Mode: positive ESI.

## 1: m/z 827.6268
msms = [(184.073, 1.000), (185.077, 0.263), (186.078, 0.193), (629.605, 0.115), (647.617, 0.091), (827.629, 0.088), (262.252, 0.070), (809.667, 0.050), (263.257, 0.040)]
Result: Best ion formula, uncertain: C46H88N2O8P+. Observed at 18.6 min.
Peak assignments: 262.252 C18H32N+ | 827.629 precursor

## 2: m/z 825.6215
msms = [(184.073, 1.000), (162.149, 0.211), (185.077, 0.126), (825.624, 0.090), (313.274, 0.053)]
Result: Best ion formula, uncertain: C47H87NO8P+. Observed at 18.5 min.

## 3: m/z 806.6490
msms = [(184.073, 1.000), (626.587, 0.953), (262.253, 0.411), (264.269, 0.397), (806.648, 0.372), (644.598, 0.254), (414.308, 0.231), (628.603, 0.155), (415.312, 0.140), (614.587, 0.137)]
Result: Mass differences fit C6H10O5 to 644.598, C6H12O6 to 626.587. No formula scored well. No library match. Observed at 19.1 min.

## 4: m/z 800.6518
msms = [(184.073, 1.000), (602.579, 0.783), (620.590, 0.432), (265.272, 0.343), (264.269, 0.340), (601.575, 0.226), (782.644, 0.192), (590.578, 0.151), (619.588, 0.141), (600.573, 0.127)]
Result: Likely the lipid PC O-38:2 (C46H90NO7P, [M+H]+). Observed at 18.9 min.
Peak assignments: 264.269 C18H34N+ | 782.644 C46H89NO6P+ (H2O lost)

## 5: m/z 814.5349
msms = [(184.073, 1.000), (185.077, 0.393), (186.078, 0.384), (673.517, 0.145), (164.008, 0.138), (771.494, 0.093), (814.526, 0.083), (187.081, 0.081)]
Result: Best ion formula, uncertain: C45H78NNaO8P+. Likely class: Glycerophospholipids. Observed at 18.2 min.
Peak assignments: 164.008 C2H8NNaO4P+ | 771.494 C43H73NaO8P+ (C2H5N lost) | 814.526 precursor

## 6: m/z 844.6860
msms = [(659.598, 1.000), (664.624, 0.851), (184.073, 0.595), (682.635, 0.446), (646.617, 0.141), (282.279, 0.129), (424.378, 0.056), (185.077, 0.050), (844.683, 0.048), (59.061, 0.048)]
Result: Mass differences fit C6H10O5 to 682.635, C6H12O6 to 664.624. No formula scored well. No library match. Observed at 19.3 min.

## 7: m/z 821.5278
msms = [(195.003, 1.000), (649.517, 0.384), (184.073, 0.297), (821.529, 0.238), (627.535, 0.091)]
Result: Best ion formula, uncertain: C44H79NaO10P+. Likely class: Glycerophospholipids. Observed at 17.3 min.
Peak assignments: 195.003 C3H9NaO6P+ | 627.535 C41H71O4+ | 821.529 precursor

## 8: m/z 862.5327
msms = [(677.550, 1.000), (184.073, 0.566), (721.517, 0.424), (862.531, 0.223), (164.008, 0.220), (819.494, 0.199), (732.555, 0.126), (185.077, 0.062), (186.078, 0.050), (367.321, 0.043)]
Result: Best ion formula, uncertain: C49H78NNaO8P+. Another ion of the same compound would help confirm this. Observed at 17.3 min.
Peak assignments: 164.008 C2H8NNaO4P+ | 367.321 C23H43O3+ | 677.550 C45H73O4+ | 819.494 C47H73NaO8P+ (C2H5N lost) | 862.531 precursor

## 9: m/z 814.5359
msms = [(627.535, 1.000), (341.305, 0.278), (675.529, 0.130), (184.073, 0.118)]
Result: Best ion formula, uncertain: C47H77NO8P+. Observed at 17.3 min.
Peak assignments: 341.305 C21H41O3+ | 627.535 C41H71O4+

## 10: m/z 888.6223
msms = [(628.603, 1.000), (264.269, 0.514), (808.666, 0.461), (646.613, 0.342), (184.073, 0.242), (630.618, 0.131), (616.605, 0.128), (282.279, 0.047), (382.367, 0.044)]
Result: A weak lead: SHexCer 42:3;O2, C48H89NO11S, [M+H]+. Observed at 18.2 min.
Peak assignments: 264.269 C18H34N+ | 282.279 C18H36NO+ | 382.367 C24H48NO2+ | 630.618 C42H80NO2+ | 646.613 C42H80NO3+ | 808.666 C48H90NO8+ (SO3 lost)

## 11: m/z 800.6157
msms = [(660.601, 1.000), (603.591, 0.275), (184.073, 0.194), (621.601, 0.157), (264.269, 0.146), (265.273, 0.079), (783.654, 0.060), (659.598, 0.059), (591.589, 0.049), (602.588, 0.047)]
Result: Composition C45H87NO8P+; not identified further. Observed at 19.7 min.

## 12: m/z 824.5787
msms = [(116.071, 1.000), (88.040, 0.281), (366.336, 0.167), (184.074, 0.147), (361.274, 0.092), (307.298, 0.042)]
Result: Ion C46H83NO9P+, likely [M+H]+ of C46H82NO9P; structure open. Likely class: Glycerophospholipids. Observed at 18.0 min.
Peak assignments: 88.040 C3H6NO2+ | 116.071 C5H10NO2+ | 361.274 C23H37O3+ | 366.336 C23H44NO2+

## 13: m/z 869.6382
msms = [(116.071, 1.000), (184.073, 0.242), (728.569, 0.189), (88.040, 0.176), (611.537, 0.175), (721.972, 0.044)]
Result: Likely the lipid PC 40:5;O (C48H86NO9P, [M+NH4]+). Observed at 17.8 min.
Peak assignments: 88.040 C3H6NO2+ | 116.071 C5H10NO2+ | 611.537 C41H71O3+

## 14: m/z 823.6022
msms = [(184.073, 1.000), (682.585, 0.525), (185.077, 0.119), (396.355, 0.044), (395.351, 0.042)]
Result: Best ion formula, uncertain: C47H85NO8P+. The selected precursor is its M+1 isotope peak. Observed at 19.1 min.

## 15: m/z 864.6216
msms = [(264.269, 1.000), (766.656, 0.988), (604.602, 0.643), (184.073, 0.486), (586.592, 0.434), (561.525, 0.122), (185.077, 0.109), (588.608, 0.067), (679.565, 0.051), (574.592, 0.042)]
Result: No formula scored well. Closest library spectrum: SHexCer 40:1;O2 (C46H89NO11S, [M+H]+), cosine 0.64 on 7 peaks; too weak to name it. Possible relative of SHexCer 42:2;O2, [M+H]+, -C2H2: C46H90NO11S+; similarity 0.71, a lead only. Observed at 18.4 min.

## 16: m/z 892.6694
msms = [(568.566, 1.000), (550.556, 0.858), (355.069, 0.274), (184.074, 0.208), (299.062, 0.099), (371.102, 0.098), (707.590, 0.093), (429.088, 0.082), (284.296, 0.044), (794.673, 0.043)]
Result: A weak lead: Hex2Cer 36:0;O2, C48H93NO13, [M+H]+. Observed at 18.3 min.
Peak assignments: 550.556 C36H72NO2+ | 568.566 C36H74NO3+ | 794.673 C44H92NO10+ (C4H2O3 lost)

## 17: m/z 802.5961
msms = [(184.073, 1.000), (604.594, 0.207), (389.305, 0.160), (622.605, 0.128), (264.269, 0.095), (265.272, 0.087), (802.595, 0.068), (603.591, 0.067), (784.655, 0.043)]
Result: Best ion formula, uncertain: C44H85NO9P+. Observed at 18.3 min.
Peak assignments: 264.269 C18H34N+ | 389.305 C25H41O3+ | 802.595 precursor

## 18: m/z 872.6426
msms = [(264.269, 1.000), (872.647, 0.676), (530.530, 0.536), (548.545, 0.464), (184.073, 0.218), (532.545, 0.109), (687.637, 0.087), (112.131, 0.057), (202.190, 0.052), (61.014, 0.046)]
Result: A weak lead: Hex2Cer 36:1;O2, C48H91NO13, [M+H-H2O]+. Observed at 18.0 min.
Peak assignments: 264.269 C18H34N+ | 530.530 C36H68NO+ | 532.545 C36H70NO+ | 872.647 precursor

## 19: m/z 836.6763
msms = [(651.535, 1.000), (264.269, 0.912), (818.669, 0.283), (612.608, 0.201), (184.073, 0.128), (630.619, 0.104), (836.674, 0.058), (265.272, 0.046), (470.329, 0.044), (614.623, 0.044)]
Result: Best ion formula, uncertain: C53H90NO6+. Observed at 19.7 min.
Peak assignments: 264.269 C18H34N+ | 612.608 C42H78NO+ | 614.623 C42H80NO+ | 630.619 C42H80NO2+ | 651.535 C43H71O4+ | 836.674 precursor

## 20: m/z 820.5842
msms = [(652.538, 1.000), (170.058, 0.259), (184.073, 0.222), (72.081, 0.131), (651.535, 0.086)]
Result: Ion C47H83NO8P+, likely [M+H]+ of C47H82NO8P; structure open. Likely class: Glycerophospholipids. Observed at 18.1 min.
Peak assignments: 72.081 C4H10N+ | 170.058 C4H13NO4P+ | 651.535 C43H71O4+
Possible structures for C47H82NO8P [M+H]+ (probability): CCC=CCC=CCC=CCC=CCC=CCC=CCCC(=O)OC(COC(=O)CCCCCCCCCCCCCCCCC)COP(=O)(O)OCCN(C)C: 7% | CCC=CCC=CCC=CCC=CCC=CCC=CCCC(=O)OCC(COP(=O)(O)OCCN(C)C)OC(=O)CCCCCCCCCCCCCCCCC: 6% | CCC=CCC=CCC=CCC=CCCCCCCC(=O)OC(COC(=O)CCCCCCCCCC=CCC=CCCCCC)COP(=O)(O)OCCN(C)C: 4% | none of these: 83%

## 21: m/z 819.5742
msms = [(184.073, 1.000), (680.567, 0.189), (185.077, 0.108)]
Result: Likely the lipid PE 42:7 (C47H80NO8P, [M+H]+). The selected precursor is its M+1 isotope peak. Observed at 18.3 min.

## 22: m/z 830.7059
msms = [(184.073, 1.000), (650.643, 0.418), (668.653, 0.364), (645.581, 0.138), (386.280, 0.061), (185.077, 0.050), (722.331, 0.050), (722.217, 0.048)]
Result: Mass differences fit C6H10O5 to 668.653, C6H12O6 to 650.643. No formula scored well. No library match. Observed at 18.8 min.

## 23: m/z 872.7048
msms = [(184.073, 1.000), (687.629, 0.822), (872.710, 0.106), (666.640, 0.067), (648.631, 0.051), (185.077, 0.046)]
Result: Likely the lipid PC 42:1 (C50H98NO8P, [M+H]+). Observed at 19.9 min.
Peak assignments: 666.640 C42H84NO4+ | 687.629 C45H83O4+ | 872.710 precursor

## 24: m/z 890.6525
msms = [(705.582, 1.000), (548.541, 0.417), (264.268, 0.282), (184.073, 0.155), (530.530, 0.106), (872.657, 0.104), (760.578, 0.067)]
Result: Best ion formula, uncertain: C48H92NO13+. Observed at 18.0 min.

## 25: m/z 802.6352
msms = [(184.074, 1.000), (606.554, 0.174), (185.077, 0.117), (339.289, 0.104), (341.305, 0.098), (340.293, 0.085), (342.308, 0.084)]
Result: Best ion formula, uncertain: C45H89NO8P+. Likely class: Glycerophospholipids. Observed at 19.4 min.
Peak assignments: 339.289 C21H39O3+ | 341.305 C21H41O3+

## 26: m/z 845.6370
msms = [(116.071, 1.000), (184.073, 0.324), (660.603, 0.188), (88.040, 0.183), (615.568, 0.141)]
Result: Likely the lipid PC 38:3;O (C46H86NO9P, [M+NH4]+). Observed at 18.6 min.
Peak assignments: 88.040 C3H6NO2+ | 116.071 C5H10NO2+ | 615.568 C36H75N2O5+ | 660.603 C39H83NO4P+

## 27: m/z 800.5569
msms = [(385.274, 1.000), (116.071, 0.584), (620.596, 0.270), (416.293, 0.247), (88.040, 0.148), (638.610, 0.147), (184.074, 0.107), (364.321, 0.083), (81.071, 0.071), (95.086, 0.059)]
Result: Best ion formula, uncertain: C47H79NO7P+. Likely class: Glycerophospholipids. Observed at 18.0 min.
Peak assignments: 81.071 C6H9+ | 88.040 C3H6NO2+ | 95.086 C7H11+ | 116.071 C5H10NO2+ | 364.321 C23H42NO2+ | 385.274 C25H37O3+

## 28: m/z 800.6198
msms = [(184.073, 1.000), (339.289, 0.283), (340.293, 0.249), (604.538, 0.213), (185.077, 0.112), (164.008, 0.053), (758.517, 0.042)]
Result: Best ion formula, uncertain: C45H87NO8P+. Observed at 18.7 min.
Peak assignments: 339.289 C21H39O3+

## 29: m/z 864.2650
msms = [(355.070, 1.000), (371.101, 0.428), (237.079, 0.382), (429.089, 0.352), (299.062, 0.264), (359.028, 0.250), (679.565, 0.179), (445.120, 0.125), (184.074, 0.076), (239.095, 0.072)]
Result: Reads as siloxane background ion. Observed at 17.6 min.

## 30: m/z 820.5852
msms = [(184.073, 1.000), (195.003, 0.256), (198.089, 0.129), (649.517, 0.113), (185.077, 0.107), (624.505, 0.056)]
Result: Best ion formula, uncertain: C47H83NO8P+. Observed at 17.3 min.
Peak assignments: 198.089 C6H17NO4P+

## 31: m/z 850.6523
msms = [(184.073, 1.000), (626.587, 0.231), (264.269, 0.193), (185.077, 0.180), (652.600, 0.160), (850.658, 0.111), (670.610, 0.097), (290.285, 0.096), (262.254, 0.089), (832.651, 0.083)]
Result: Best ion formula, uncertain: C46H93NO10P+. Observed at 19.1 min.
Peak assignments: 264.269 C18H34N+ | 290.285 C20H36N+ | 850.658 precursor
Possible structures (probability): CCCCCCCCCCCCCCCCCC(=O)OCC(COP(=O)(O)OCCNCCOCCOC)OC(=O)CCCCCCCCCCCCCCCCC as [M+H]+: 22% | CCCCCCCCCCCCCCCCCC(=O)OCC(COP(=O)(O)OCC(O)COC[N+](C)(C)C)OC(=O)CCCCCCCCCCCCCCCCC as [M]+: 4% | none of these: 74%

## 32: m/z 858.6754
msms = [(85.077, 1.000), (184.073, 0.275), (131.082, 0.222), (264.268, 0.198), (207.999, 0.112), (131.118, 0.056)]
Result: Small ions: 131.118 C6H15N2O+, 131.082 C5H11N2O2+. No formula scored well. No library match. Observed at 18.4 min.

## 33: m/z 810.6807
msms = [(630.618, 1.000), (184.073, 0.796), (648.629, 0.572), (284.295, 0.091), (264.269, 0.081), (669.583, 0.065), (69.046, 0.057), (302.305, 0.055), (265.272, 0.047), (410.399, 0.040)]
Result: Mass differences fit C6H10O5 to 648.629, C6H12O6 to 630.618. No formula scored well. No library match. Observed at 19.5 min.

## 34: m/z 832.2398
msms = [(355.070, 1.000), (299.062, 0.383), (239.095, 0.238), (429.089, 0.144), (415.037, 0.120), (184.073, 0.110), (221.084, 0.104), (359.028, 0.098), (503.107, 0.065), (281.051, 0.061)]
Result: Reads as siloxane background ion. Observed at 20.0 min.

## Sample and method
Organism: Mus musculus
Mass spectrometer: Q Exactive
Preparation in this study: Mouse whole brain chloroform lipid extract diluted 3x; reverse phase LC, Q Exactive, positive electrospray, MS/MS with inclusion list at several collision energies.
Extract: chloroform lipid extract, 3x diluted
Material: whole brain
Genotype: wild type
Study: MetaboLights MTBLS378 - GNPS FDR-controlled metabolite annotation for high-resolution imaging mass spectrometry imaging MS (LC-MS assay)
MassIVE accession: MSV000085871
